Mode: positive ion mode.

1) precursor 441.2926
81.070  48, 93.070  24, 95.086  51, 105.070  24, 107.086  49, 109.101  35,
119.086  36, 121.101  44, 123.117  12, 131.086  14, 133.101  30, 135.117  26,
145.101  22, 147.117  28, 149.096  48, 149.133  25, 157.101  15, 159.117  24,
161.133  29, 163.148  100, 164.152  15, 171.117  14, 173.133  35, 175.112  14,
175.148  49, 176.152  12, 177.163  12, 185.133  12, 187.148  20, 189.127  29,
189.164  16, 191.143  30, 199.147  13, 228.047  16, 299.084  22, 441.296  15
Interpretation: Small ions: 173.133 C13H17+, 171.117 C13H15+, 163.148 C12H19+, 161.133 C12H17+, 159.117 C12H15+, 157.101 C12H13+, 149.133 C11H17+, 147.117 C11H15+, 145.101 C11H13+, 135.117 C10H15+, 133.101 C10H13+, 131.086 C10H11+, 123.117 C9H15+, 119.086 C9H11+, 109.101 C8H13+, 107.086 C8H11+, 105.070 C8H9+, 95.086 C7H11+, 93.070 C7H9+, 81.070 C6H9+. Tentative formulas, best first: C27H41N2OS+ (100% of fragment height). Eluted at 4.0 min.

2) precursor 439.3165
81.070  75 "C6H9+", 93.070  42 "C7H9+", 95.086  100 "C7H11+", 105.070  55 "C8H9+", 107.086  78 "C8H11+", 109.101  60 "C8H13+",
119.086  62 "C9H11+", 121.101  57, 123.117  23 "C9H15+", 131.085  25 "C10H11+", 133.101  54 "C10H13+", 135.117  36 "C10H15+",
145.101  50 "C11H13+", 147.117  72 "C11H15+", 149.133  38 "C11H17+", 159.117  62 "C12H15+", 161.133  78 "C12H17+", 163.148  33 "C12H19+",
165.127  35 "C11H17O+", 171.117  20 "C13H15+", 173.133  58 "C13H17+", 175.148  47 "C13H19+", 177.164  22 "C13H21+", 185.132  20 "C14H17+",
187.148  50 "C14H19+", 189.164  26 "C14H21+", 191.143  42 "C13H19O+", 199.148  22 "C15H19+", 201.164  58 "C15H21+", 203.179  32 "C15H23+",
205.159  21 "C14H21O+", 215.180  48 "C16H23+", 245.190  74 "C17H25O+", 393.315  21, 411.327  31, 439.316  34 "precursor"
Interpretation: Tentative composition C24H43N2O5+. Another ion of the same compound would help confirm this. Confidence 0.86. Eluted at 4.0 min.

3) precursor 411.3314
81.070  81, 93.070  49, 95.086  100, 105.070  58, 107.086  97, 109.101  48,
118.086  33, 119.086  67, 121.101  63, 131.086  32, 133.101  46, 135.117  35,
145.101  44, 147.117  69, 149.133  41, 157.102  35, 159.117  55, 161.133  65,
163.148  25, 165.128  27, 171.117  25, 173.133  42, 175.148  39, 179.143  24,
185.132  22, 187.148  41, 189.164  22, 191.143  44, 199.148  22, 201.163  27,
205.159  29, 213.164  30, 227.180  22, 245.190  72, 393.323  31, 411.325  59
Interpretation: Tentative formulas, best first: C22H43N4O3+ (94% of fragment height). If right, neutral C22H42N4O3, [M+H]+. Assuming C22H43N4O3+: fragments: 393.323 C22H41N4O2+, 213.164 C16H21+, 205.159 C14H21O+, 201.163 C15H21+, 199.148 C15H19+, 191.143 C13H19O+, 189.164 C14H21+, 187.148 C14H19+, 185.132 C14H17+, 179.143 C12H19O+, 175.148 C13H19+, 173.133 C13H17+, 171.117 C13H15+, 165.128 C11H17O+, 163.148 C12H19+, 161.133 C12H17+, 159.117 C12H15+, 157.102 C12H13+, 149.133 C11H17+, 147.117 C11H15+, 145.101 C11H13+, 135.117 C10H15+, 133.101 C10H13+, 131.086 C10H11+, 119.086 C9H11+, 118.086 C5H12NO2+, 109.101 C8H13+, 107.086 C8H11+, 105.070 C8H9+, 95.086 C7H11+, 93.070 C7H9+, 81.070 C6H9+. Eluted at 4.0 min.

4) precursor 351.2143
69.070  1 "C5H9+", 81.070  4 "C6H9+", 93.070  3 "C7H9+", 95.085  5 "C7H11+", 105.070  2 "C8H9+", 107.086  3 "C8H11+",
109.101  3 "C8H13+", 119.086  3 "C9H11+", 121.101  3, 123.117  1 "C9H15+", 125.096  4 "C8H13O+", 133.101  4 "C10H13+",
135.117  4 "C10H15+", 145.100  2 "C11H13+", 147.117  2 "C11H15+", 149.133  3 "C11H17+", 157.101  1 "C12H13+", 159.117  3 "C12H15+",
161.133  2 "C12H17+", 171.117  3 "C13H15+", 211.148  2, 225.163  1 "C17H21+", 241.196  4 "C18H25+", 251.180  3 "C19H23+",
253.195  4 "C19H25+ (CH6O5 lost)", 259.205  3 "C18H27O+ (C2H4O4 lost)", 269.189  10 "C19H25O+ (CH6O4 lost)", 270.193  3, 277.264  1, 287.200  10 "C19H27O2+ (CH2O2 + H2O lost)",
299.201  2, 305.210  13 "C19H29O3+ (CH2O2 lost)", 306.212  3, 315.194  8 "C20H27O3+ (2 H2O lost)", 333.203  6, 351.214  100 "precursor"
Interpretation: Likely formula C20H30O5 ([M+H]+, ion C20H31O5+). This scan alone may not settle the call. Confidence 0.74. Eluted at 4.0 min.

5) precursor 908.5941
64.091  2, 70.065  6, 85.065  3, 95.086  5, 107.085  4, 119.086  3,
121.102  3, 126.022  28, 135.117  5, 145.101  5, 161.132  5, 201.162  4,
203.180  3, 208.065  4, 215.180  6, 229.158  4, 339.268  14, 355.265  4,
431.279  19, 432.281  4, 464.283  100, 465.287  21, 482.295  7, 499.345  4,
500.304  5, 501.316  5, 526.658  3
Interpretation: Small ions: 135.117 C10H15+, 70.065 C4H8N+. Eluted at 4.1 min.

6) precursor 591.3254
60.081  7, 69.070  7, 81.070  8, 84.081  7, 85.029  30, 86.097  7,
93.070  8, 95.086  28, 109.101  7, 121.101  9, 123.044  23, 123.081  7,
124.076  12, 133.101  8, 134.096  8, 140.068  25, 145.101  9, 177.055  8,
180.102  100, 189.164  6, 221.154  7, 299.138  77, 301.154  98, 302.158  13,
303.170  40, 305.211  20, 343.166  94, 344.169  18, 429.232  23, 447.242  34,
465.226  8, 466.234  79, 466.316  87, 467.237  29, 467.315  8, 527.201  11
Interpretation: Small ions: 145.101 C11H13+, 134.096 C9H12N+, 133.101 C10H13+, 109.101 C8H13+, 95.086 C7H11+, 93.070 C7H9+, 86.097 C5H12N+, 85.029 C4H5O2+, 84.081 C5H10N+, 81.070 C6H9+, 69.070 C5H9+, 60.081 C3H10N+. Eluted at 4.1 min.

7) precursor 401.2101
57.070  5 "C4H9+", 67.055  3, 69.070  3, 70.029  5 "C3H4NO+", 71.086  8 "C5H11+", 76.022  8 "C2H6NS+",
81.070  9 "C6H9+", 86.096  4, 95.086  9 "C7H11+", 116.016  6 "C4H6NOS+", 121.101  5, 130.050  5 "C5H8NO3+",
137.132  3, 139.021  10 "C7H7OS+", 144.011  4 "C5H6NO2S+", 145.061  20 "C5H9N2O3+", 154.032  9 "C7H8NOS+", 155.143  15 "C10H19O+",
162.022  17 "C5H8NO3S+", 179.049  20, 222.185  93 "C14H24NO+", 223.169  11 "C14H23O2+", 223.189  15, 239.146  7 "C14H23OS+",
240.196  6 "C14H26NO2+", 246.186  4 "C16H24NO+", 262.180  13 "C16H24NO2+", 280.173  50 "C16H26NOS+", 281.176  11, 299.030  6,
308.167  100 "C17H26NO2S+ (C2H7NO3 lost)", 309.170  22, 315.173  5 "C15H27N2O3S+ (C4H6O2 lost)", 365.191  4, 383.197  3, 401.212  7 "precursor"
Interpretation: Likely formula C19H32N2O5S ([M+H]+, ion C19H33N2O5S+). Class: Carboxylic acids and derivatives. Confidence 0.80. Eluted at 4.1 min.

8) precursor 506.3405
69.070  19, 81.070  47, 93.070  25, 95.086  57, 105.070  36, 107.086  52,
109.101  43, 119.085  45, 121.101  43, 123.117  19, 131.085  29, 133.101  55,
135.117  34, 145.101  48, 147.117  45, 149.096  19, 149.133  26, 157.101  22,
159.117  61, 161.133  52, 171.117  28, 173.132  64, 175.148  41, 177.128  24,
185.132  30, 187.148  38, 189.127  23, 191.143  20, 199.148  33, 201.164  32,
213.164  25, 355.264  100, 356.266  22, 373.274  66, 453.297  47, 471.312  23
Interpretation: Small ions: 173.132 C13H17+, 171.117 C13H15+, 161.133 C12H17+, 159.117 C12H15+, 157.101 C12H13+, 149.133 C11H17+, 149.096 C10H13O+, 147.117 C11H15+, 145.101 C11H13+, 135.117 C10H15+, 133.101 C10H13+, 131.085 C10H11+, 123.117 C9H15+, 119.085 C9H11+, 109.101 C8H13+, 107.086 C8H11+, 105.070 C8H9+, 95.086 C7H11+, 93.070 C7H9+, 81.070 C6H9+, 69.070 C5H9+. Eluted at 4.1 min.

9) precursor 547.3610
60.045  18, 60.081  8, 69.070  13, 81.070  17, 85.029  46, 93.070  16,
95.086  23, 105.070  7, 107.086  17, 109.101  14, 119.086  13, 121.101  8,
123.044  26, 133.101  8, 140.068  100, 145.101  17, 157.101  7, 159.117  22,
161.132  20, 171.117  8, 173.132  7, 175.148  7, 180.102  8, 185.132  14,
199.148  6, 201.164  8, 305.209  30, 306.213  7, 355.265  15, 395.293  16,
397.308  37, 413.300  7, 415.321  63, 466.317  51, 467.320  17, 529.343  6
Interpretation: Losses from the precursor: C5H8O4 to 415.321. Small ions: 173.132 C13H17+, 171.117 C13H15+, 161.132 C12H17+, 159.117 C12H15+, 157.101 C12H13+, 145.101 C11H13+, 133.101 C10H13+, 119.086 C9H11+, 109.101 C8H13+, 107.086 C8H11+, 105.070 C8H9+, 95.086 C7H11+, 93.070 C7H9+, 85.029 C4H5O2+, 81.070 C6H9+, 69.070 C5H9+, 60.081 C3H10N+, 60.045 C2H6NO+. Eluted at 4.1 min.

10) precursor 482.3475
75.027  65, 81.070  15 "C6H9+", 92.053  16, 93.070  10 "C7H9+", 95.086  20 "C7H11+", 105.070  11 "C8H9+",
107.085  23 "C8H11+", 109.101  13 "C8H13+", 113.096  8 "C7H13O+", 119.085  11 "C9H11+", 121.101  14, 131.085  8 "C10H11+",
133.101  18 "C10H13+", 135.117  13 "C10H15+", 145.101  21 "C11H13+", 147.117  26 "C11H15+", 157.101  11 "C12H13+", 159.117  24 "C12H15+",
161.133  17 "C12H17+", 171.117  11 "C13H15+", 173.133  16 "C13H17+", 175.148  10 "C13H19+", 185.133  9 "C14H17+", 187.148  12 "C14H19+",
199.147  12 "C15H19+", 211.148  9 "C16H19+", 213.163  12 "C16H21+", 253.196  12 "C19H25+", 271.205  11, 365.283  9 "C26H37O+",
411.288  35 "C27H39O3+ (H9NO3 lost)", 412.294  10, 428.297  20, 429.299  100 "C27H41O4+ (2 H2O + NH3 lost)", 430.303  32, 446.308  10
Interpretation: The ion is C27H48NO6+. Class: Steroids and steroid derivatives. This scan alone may not settle the call. Confidence 0.91. Eluted at 4.1 min.

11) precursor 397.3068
57.070  20 "C4H9+", 67.055  14 "C5H7+", 69.070  21 "C5H9+", 70.065  88 "C4H8N+", 74.072  11, 81.070  20 "C6H9+",
87.092  40 "C4H11N2+", 88.076  12 "C4H10NO+", 93.070  14 "C7H9+", 95.086  29 "C7H11+", 105.070  14 "C8H9+", 107.085  15 "C8H11+",
109.101  26 "C8H13+", 119.086  16 "C9H11+", 121.101  17, 127.112  13 "C8H15O+", 131.086  11 "C10H11+", 133.101  18 "C10H13+",
135.117  20 "C10H15+", 145.101  12 "C11H13+", 147.117  14 "C11H15+", 159.117  40 "C12H15+", 161.132  14 "C12H17+", 163.075  10 "C10H11O2+",
173.133  15 "C13H17+", 221.081  35, 239.091  70, 279.232  19 "C18H31O2+", 313.163  18, 332.258  20 "C21H34NO2+ (CH7NO2 lost)",
357.204  21, 361.202  11, 361.285  32 "C22H37N2O2+ (2 H2O lost)", 379.296  62 "C22H39N2O3+ (H2O lost)", 380.298  22, 397.306  100 "precursor"
Interpretation: Tentative composition C22H41N2O4+. Confidence 0.73. Eluted at 4.1 min.

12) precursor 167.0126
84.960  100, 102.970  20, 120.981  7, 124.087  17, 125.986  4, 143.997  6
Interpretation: Probably not a sample metabolite as such: calcium adduct ion, CaC5H7N2O2+. Confidence 0.89. Eluted at 4.1 min.

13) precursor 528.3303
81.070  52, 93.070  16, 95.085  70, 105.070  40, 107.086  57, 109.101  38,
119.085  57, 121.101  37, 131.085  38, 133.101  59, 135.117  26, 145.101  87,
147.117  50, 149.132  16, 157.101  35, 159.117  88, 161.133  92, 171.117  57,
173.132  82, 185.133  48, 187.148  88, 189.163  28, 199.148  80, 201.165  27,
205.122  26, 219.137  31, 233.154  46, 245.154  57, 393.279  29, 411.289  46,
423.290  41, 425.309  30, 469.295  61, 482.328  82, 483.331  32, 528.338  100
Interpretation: Tentative formulas, best first: C31H46NO6+ (100% of fragment height). Assuming C31H46NO6+: fragment formulas: 482.328 C30H44NO4+, 469.295 C29H41O5+, 423.290 C28H39O3+, 411.289 C27H39O3+, 393.279 C27H37O2+, 245.154 C16H21O2+, 233.154 C15H21O2+, 219.137 C14H19O2+, 205.122 C13H17O2+, 201.165 C15H21+, 199.148 C15H19+, 189.163 C14H21+, 187.148 C14H19+, 185.133 C14H17+, 173.132 C13H17+, 171.117 C13H15+, 161.133 C12H17+, 159.117 C12H15+, 157.101 C12H13+, 149.132 C11H17+, 147.117 C11H15+, 145.101 C11H13+, 135.117 C10H15+, 133.101 C10H13+, 131.085 C10H11+, 119.085 C9H11+, 109.101 C8H13+, 107.086 C8H11+, 105.070 C8H9+, 95.085 C7H11+, 93.070 C7H9+, 81.070 C6H9+. Eluted at 4.1 min.

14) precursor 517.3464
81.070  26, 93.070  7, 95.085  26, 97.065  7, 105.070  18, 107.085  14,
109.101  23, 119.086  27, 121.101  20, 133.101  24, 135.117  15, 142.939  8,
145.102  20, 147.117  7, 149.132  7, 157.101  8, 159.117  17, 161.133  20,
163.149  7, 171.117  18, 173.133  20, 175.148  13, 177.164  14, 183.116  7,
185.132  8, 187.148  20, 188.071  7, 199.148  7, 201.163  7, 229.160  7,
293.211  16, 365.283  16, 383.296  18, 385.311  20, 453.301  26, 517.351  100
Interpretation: Small ions: 173.133 C13H17+, 171.117 C13H15+, 163.149 C12H19+, 161.133 C12H17+, 159.117 C12H15+, 157.101 C12H13+, 149.132 C11H17+, 147.117 C11H15+, 145.102 C11H13+, 135.117 C10H15+, 133.101 C10H13+, 119.086 C9H11+, 109.101 C8H13+, 107.085 C8H11+, 105.070 C8H9+, 95.085 C7H11+, 93.070 C7H9+, 81.070 C6H9+. Eluted at 4.1 min.

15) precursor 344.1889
57.070  16 "C4H9+", 67.055  13 "C5H7+", 69.070  11 "C5H9+", 71.086  20 "C5H11+", 77.006  6 "C2H5OS+", 79.055  7 "C6H7+",
81.070  31 "C6H9+", 83.086  6 "C6H11+", 85.101  12 "C6H13+", 88.039  20 "C3H6NO2+", 93.070  10 "C7H9+", 95.086  29 "C7H11+",
96.044  12 "C5H6NO+", 99.026  6 "C5H7S+", 107.085  8 "C8H11+", 109.101  10 "C8H13+", 119.085  10 "C9H11+", 121.101  14,
122.027  12 "C3H8NO2S+", 133.101  7 "C10H13+", 135.117  9 "C10H15+", 137.132  8 "C10H17+", 139.021  16 "C7H7OS+", 155.143  44 "C10H19O+",
202.084  8, 222.185  100 "C14H24NO+", 223.169  30 "C14H23O2+", 223.189  12, 239.146  89 "C14H23OS+", 240.149  16,
240.196  27 "C14H26NO2+", 258.152  14 "C13H24NO2S+ (C4H6O2 lost)", 263.128  11, 280.172  19 "C16H26NOS+ (CH2O2 + H2O lost)", 326.180  10 "C17H28NO3S+ (H2O lost)", 344.189  73 "precursor"
Interpretation: Likely formula C17H29NO4S ([M+H]+, ion C17H30NO4S+). Class: Carboxylic acids and derivatives. Confidence 0.78. Eluted at 4.1 min.

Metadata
Species: Mus musculus
Acquired on: Q Exactive
Study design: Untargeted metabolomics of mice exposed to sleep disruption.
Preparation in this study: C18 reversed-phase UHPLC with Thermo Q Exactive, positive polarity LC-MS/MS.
Strain: C57BL/6N
Method: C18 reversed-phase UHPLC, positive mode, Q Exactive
Treatment: sleep disruption (group not specified)
Project: ONR MouseStudy
MassIVE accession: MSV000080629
